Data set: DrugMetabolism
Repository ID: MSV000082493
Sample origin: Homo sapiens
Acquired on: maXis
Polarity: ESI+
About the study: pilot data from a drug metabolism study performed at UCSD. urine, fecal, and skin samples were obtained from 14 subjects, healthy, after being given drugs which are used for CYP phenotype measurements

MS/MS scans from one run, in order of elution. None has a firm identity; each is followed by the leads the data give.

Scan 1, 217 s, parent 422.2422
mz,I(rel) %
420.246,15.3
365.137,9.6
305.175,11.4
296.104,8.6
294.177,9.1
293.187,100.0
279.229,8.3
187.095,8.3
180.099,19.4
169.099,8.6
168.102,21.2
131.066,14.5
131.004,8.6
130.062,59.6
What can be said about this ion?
Ion C25H32N3O3+, likely [M+H]+ of C25H31N3O3; structure open. A better scan would help confirm this. Confidence 0.88.
Peak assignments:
- 168.102: C9H14NO2+
- 169.099: C13H13+
- 294.177: C15H24N3O3+
- 296.104: C16H14N3O3+

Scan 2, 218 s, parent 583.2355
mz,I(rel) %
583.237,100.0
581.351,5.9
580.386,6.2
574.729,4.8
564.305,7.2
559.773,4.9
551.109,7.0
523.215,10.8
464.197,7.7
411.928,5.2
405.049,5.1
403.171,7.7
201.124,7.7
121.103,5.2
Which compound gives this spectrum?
Best ion formula, uncertain: C26H40NaO13+. A better scan would help confirm this.

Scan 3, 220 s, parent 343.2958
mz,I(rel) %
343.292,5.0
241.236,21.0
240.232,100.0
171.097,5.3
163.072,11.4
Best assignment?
Best ion formula, uncertain: C19H39N2O3+. A better scan would help confirm this. Confidence 0.86.
Peak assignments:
- 240.232: C15H30NO+
- 343.292: C19H39N2O3+ precursor

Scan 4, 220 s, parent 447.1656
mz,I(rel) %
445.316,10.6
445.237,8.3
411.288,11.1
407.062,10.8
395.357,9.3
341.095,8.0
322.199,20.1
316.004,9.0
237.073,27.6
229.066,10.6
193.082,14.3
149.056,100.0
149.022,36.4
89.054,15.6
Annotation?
Best ion formula, uncertain: C23H27O9+. A better scan would help confirm this. Some main peaks are unassigned, so the spectrum may be mixed.

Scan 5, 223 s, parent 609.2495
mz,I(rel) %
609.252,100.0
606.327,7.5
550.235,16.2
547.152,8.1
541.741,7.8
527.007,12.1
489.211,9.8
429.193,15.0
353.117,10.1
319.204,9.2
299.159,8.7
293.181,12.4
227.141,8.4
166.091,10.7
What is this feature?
Best ion formula, uncertain: C28H42NaO13+. A better scan would help confirm this.

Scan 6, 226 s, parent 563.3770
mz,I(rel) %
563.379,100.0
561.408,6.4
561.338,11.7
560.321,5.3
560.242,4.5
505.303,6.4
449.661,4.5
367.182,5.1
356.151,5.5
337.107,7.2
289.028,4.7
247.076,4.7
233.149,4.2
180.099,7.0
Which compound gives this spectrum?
Best ion formula, uncertain: C27H56NaO10+. This ion alone may not settle the call.

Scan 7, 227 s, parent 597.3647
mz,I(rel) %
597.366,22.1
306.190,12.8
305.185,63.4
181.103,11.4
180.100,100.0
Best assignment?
Likely Stercobilinogen, CCC1C(=O)NC(Cc2[nH]c(Cc3[nH]c(CC4NC(=O)C(C)C4CC)c(C)c3CCC(=O)O)c(CCC(=O)O)c2C)C1C (C33H48N4O6, [M+H]+). Likely class: Tetrapyrroles and derivatives. Confidence 0.72.
Peak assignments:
- 180.100: C10H14NO2+
- 305.185: C17H25N2O3+
- 597.366: C33H49N4O6+ precursor
Chance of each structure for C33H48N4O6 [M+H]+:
- 0.72 Stercobilinogen, CCC1C(=O)NC(Cc2[nH]c(Cc3[nH]c(CC4NC(=O)C(C)C4CC)c(C)c3CCC(=O)O)c(CCC(=O)O)c2C)C1C
- 0.28 not listed

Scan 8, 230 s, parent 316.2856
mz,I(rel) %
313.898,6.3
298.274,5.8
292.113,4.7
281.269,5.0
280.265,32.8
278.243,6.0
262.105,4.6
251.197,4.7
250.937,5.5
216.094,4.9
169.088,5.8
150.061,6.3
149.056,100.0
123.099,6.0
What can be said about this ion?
Best ion formula, uncertain: C18H38NO3+. A better scan would help confirm this. Some main peaks are unassigned, so the spectrum may be mixed.

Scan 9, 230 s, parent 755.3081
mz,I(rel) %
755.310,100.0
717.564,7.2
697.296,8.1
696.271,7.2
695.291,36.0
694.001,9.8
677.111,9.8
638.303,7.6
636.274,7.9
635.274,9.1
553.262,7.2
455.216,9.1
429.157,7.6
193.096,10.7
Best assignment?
Best ion formula, uncertain: C34H52NaO17+. A better scan would help confirm this.

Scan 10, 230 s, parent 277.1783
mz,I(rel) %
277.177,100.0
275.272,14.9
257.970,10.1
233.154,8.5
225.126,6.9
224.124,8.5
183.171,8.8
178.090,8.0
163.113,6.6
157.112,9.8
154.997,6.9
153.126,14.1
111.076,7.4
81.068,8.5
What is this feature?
Best ion formula, uncertain: C15H26NaO3+. A better scan would help confirm this.

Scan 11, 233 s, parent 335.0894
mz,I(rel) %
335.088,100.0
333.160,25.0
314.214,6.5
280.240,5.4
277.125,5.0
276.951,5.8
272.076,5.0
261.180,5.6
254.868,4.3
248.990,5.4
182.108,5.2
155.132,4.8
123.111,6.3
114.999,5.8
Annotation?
Best ion formula, uncertain: C18H16NaO5+. This ion alone may not settle the call.

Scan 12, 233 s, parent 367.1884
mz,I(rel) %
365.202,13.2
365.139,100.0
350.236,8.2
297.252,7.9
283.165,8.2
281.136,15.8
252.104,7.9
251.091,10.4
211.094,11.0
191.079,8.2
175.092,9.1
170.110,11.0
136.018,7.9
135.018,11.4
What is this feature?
Best ion formula, uncertain: C16H32O7P+. A better scan would help confirm this. Some main peaks are unassigned, so the spectrum may be mixed.

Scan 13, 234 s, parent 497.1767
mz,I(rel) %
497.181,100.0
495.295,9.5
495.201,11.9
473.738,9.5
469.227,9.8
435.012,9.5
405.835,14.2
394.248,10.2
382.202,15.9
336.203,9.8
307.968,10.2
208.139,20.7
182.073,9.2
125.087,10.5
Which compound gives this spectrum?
Best ion formula, uncertain: C25H30NaO9+. A better scan would help confirm this.

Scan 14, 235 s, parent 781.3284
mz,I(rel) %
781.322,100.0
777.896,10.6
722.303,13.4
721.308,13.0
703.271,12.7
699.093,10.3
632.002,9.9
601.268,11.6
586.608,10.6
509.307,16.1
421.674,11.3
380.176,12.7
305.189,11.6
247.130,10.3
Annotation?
Best ion formula, uncertain: C36H54NaO17+. A better scan would help confirm this.

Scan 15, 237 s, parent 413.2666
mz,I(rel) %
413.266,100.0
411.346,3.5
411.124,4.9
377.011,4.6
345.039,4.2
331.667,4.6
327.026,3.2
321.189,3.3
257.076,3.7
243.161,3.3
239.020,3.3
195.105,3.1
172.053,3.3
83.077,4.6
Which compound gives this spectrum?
Best ion formula, uncertain: C24H38NaO4+. A better scan would help confirm this.

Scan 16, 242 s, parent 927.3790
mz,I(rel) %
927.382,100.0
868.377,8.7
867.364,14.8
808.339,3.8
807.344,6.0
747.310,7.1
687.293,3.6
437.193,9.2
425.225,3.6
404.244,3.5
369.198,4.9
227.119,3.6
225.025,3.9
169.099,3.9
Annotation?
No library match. No formula scored well. Losses from the precursor: C6H12O6 to 747.310.

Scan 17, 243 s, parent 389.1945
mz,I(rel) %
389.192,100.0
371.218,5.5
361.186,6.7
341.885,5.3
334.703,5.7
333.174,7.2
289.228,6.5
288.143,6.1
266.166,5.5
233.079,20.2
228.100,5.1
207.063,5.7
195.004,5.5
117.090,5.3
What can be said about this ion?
Best ion formula, uncertain: C20H30NaO6+. A better scan would help confirm this.

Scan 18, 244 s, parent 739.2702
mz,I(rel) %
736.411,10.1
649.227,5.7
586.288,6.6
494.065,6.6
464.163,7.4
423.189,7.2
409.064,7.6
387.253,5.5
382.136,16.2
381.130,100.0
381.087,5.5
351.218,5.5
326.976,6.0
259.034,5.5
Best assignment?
Best ion formula, uncertain: C40H44NaO12+. Confidence 0.53.
Peak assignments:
- 259.034: C15H8NaO3+
- 351.218: C20H31O5+
- 387.253: C24H35O4+
- 409.064: C23H14NaO6+

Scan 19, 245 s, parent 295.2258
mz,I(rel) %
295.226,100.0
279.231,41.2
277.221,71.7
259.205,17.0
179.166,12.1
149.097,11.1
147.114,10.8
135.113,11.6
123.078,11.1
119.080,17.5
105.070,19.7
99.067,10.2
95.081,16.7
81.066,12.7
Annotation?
Best ion formula, uncertain: C18H31O3+.

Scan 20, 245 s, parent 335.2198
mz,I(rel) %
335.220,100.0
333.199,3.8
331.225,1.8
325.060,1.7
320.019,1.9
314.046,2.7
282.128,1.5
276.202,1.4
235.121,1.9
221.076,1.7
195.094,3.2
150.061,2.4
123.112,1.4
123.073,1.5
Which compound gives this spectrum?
Best ion formula, uncertain: C18H32NaO4+. A better scan would help confirm this.

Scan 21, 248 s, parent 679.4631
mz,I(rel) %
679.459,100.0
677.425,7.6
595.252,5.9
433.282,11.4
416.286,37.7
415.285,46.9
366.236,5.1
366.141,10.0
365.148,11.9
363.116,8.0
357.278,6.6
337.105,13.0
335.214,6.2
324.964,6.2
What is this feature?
Best ion formula, uncertain: C33H68NaO12+. This ion alone may not settle the call.

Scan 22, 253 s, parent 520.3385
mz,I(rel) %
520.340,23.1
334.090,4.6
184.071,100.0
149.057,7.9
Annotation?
A weak lead: LPC 18:2, C26H50NO7P, [M+H]+. Confidence 0.56.
Peak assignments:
- 184.071: C5H15NO4P+
- 520.340: C26H51NO7P+ precursor

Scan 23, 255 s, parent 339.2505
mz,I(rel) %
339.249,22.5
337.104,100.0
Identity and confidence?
Best ion formula, uncertain: C18H36NaO4+. Some main peaks are unassigned, so the spectrum may be mixed.

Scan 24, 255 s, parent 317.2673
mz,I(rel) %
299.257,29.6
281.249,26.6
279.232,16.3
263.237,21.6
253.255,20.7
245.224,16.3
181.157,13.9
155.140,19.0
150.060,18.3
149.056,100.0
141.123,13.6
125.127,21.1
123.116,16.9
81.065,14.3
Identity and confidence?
Best ion formula, uncertain: C18H37O4+. A better scan would help confirm this. Some main peaks are unassigned, so the spectrum may be mixed.

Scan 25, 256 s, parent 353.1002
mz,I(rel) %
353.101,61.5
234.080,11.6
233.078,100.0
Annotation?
Ion C18H18NaO6+, likely [M+Na]+ of C18H18O6; structure open. Confidence 0.77.
Chance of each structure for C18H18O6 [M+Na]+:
- 0.19 O=C(OCCOCCOC(=O)c1ccccc1O)c1ccccc1 (in silico)
- 0.81 not listed

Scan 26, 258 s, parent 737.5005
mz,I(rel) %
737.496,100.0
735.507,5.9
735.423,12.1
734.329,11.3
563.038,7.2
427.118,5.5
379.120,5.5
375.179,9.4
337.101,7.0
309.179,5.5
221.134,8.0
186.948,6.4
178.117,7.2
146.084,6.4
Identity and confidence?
Best ion formula, uncertain: C36H74NaO13+. This ion alone may not settle the call.

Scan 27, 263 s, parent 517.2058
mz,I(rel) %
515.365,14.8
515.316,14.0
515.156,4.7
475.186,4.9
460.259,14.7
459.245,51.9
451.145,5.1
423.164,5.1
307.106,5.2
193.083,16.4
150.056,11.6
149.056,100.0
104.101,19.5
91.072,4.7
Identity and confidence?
Best ion formula, uncertain: C27H33O10+. A better scan would help confirm this. Some main peaks are unassigned, so the spectrum may be mixed.

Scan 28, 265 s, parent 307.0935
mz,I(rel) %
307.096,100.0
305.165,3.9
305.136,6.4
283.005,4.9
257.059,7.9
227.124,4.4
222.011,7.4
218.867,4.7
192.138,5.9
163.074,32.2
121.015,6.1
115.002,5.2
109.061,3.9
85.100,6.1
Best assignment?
Best ion formula, uncertain: C17H16NaO4+. A better scan would help confirm this.

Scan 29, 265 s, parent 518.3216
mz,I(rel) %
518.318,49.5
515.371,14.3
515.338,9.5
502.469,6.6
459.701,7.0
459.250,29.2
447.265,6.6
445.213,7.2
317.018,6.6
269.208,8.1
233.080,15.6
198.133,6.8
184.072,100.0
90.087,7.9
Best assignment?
The ion is C24H50NNaO7P+. Likely class: Glycerophospholipids. A better scan would help confirm this. Confidence 0.98.
Peak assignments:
- 459.250: C21H41NaO7P+ (loss of C3H9N)
- 518.318: C24H50NNaO7P+ precursor
